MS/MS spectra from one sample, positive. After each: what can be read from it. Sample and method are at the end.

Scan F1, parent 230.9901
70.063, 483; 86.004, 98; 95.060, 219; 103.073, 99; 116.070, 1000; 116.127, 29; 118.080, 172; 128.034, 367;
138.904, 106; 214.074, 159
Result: Unassigned. RT = 1.5 min

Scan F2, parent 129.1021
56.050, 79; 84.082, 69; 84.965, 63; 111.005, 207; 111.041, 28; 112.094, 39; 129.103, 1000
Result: Likely formula C6H12N2O ([M+H]+, ion C6H13N2O+). RT = 1.6 min

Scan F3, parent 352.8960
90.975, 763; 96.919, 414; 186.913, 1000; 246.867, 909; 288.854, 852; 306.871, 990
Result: Reads as inorganic or metal-containing ion. RT = 1.2 min

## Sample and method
Organism or sample type: Mus musculus
Acquired on: 6545 Q-TOF LC/MS
Study design: Bronchoalveolar lavage fluid from mice with or without induced acute respiratory distress syndrome (ARDS) was profiled by untargeted metabolomics. ARDS mice were treated with engineered extracellular vesicles carrying IL10 or IL4, compared with LPS-only and sham groups and healthy controls.
This injection: latitude and longitude as deposited: 40.00 N, 83.02 W; treatment: untreated; material: bronchoalveolar lavage fluid; extract: chloroform-methanol-water (1:3:1); health: healthy
Data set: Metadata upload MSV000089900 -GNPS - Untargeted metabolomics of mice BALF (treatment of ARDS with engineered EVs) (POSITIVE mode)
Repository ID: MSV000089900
